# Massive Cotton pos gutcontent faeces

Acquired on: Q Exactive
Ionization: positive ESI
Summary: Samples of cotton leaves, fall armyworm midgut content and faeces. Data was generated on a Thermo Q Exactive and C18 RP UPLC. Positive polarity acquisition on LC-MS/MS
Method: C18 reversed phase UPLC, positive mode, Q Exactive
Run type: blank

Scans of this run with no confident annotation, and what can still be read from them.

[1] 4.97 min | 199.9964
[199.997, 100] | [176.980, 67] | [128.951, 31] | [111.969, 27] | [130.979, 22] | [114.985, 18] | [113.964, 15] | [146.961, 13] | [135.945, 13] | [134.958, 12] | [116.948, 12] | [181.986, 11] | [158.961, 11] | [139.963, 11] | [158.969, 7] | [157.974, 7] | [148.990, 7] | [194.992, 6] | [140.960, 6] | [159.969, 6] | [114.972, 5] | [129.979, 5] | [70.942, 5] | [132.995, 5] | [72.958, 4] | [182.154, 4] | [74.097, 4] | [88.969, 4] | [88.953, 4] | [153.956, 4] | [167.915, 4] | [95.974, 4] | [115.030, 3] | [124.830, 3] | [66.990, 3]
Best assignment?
Likely inorganic or metal-containing ion. Estimated probability 0.80.

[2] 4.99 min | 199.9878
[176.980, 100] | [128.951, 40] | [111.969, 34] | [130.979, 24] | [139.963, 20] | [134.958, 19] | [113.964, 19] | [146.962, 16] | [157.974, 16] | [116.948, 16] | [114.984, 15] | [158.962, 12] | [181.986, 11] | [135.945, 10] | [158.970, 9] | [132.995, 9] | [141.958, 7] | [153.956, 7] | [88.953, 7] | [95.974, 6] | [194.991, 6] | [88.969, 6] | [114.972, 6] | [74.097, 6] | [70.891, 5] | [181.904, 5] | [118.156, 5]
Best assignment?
Likely inorganic or metal-containing ion. Estimated probability 0.80.

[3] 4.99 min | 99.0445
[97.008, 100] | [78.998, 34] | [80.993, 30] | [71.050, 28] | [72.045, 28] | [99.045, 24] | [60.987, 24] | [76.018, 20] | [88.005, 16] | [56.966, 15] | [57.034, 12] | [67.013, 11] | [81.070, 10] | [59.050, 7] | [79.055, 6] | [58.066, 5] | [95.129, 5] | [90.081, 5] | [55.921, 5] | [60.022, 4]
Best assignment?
Best ion formula, uncertain: C5H7O2+. This spectrum alone may not be enough to confirm it.

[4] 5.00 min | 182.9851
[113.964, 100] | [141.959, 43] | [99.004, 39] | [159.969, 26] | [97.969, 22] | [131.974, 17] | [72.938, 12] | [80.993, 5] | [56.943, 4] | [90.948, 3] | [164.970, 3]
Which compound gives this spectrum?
Likely inorganic or metal-containing ion. Estimated probability 0.80.

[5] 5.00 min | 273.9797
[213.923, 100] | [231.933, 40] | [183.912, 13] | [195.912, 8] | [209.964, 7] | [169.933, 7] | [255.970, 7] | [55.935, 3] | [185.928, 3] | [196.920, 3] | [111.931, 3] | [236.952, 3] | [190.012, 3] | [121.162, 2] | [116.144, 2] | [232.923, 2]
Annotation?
Likely inorganic or metal-containing ion. Estimated probability 0.80.

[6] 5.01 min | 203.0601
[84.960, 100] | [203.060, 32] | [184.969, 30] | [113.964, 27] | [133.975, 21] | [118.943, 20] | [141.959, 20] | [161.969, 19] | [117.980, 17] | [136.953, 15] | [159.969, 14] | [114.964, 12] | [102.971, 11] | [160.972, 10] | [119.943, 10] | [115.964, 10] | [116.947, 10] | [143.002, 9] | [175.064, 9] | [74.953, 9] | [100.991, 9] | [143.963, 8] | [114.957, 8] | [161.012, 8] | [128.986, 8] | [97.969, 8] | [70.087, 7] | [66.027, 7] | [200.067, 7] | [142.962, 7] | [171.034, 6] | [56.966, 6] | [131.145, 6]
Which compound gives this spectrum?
Likely inorganic or metal-containing ion. Estimated probability 0.80.

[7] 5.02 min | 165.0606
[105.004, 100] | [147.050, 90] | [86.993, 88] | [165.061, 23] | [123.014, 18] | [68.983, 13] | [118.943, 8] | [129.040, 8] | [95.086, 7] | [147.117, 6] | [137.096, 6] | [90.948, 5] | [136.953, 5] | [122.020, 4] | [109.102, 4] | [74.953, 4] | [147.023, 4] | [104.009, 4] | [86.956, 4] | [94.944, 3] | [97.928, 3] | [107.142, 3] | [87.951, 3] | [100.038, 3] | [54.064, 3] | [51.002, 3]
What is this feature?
Losses from the precursor: H2O to 147.050, C3H6 to 123.014.

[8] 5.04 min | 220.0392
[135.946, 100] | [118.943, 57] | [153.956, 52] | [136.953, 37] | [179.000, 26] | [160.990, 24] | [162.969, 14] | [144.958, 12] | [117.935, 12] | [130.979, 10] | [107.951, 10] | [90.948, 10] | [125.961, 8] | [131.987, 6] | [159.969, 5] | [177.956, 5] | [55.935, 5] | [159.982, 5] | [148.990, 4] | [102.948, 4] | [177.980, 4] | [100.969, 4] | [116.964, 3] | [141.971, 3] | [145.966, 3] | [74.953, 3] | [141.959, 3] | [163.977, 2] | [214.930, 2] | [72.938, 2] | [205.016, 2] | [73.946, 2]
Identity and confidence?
Likely inorganic or metal-containing ion. Estimated probability 0.80.

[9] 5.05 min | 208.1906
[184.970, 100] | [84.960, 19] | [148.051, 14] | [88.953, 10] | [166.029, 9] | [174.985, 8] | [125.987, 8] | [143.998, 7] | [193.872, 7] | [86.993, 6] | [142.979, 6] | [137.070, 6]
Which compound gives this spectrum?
Likely inorganic or metal-containing ion. Estimated probability 0.80.

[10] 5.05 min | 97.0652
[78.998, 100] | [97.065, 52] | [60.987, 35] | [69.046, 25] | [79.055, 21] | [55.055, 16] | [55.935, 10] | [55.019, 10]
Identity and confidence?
Best ion formula, uncertain: C6H9O+. This ion alone may not settle the call.

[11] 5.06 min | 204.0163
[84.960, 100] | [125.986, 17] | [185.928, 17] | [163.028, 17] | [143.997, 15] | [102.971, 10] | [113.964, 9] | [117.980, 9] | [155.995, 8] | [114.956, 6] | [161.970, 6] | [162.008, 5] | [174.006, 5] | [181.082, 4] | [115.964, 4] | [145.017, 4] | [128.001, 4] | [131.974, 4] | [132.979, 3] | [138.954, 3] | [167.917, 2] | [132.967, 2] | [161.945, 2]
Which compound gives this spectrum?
Likely inorganic or metal-containing ion. Estimated probability 0.80.

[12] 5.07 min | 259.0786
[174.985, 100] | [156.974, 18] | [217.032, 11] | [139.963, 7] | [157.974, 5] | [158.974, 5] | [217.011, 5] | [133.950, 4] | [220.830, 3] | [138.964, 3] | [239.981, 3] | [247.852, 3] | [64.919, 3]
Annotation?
Tentative formulas, best first: C15H15O2S+ (score 0.30, explains 35%); C9H16NaO7+ (score 0.27, explains 51%). Losses from the precursor: C3H6 to 217.032.

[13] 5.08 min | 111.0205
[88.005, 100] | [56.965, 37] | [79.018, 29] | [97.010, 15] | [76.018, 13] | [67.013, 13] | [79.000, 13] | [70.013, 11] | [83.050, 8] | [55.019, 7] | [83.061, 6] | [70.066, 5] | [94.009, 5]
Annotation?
Fragments with one fitting formula: 55.019 C3H3O+.

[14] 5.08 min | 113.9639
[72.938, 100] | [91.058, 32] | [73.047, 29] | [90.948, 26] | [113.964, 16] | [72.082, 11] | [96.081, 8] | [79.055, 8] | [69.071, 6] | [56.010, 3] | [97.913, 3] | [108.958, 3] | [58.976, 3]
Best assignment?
Likely iron adduct ion: FeC2H4NO+. Estimated probability 0.97.

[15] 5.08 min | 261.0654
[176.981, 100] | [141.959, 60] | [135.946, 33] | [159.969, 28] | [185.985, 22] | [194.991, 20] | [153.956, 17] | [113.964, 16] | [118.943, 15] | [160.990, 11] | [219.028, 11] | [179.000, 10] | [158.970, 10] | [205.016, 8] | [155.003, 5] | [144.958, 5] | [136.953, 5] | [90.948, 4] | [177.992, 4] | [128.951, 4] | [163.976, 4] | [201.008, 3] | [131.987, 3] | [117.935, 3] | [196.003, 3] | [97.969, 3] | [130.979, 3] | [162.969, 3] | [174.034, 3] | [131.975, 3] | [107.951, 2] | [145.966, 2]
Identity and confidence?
Likely iron adduct ion: FeC10H18N2ONa+. Estimated probability 0.95.

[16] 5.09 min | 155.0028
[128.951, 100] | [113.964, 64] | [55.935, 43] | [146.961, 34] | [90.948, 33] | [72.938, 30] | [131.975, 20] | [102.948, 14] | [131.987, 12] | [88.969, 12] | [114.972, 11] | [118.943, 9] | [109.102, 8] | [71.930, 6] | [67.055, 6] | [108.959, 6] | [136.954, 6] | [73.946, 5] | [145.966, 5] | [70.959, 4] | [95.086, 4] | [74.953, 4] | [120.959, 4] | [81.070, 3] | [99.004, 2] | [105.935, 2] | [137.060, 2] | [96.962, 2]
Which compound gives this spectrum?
Likely inorganic or metal-containing ion. Estimated probability 0.80.
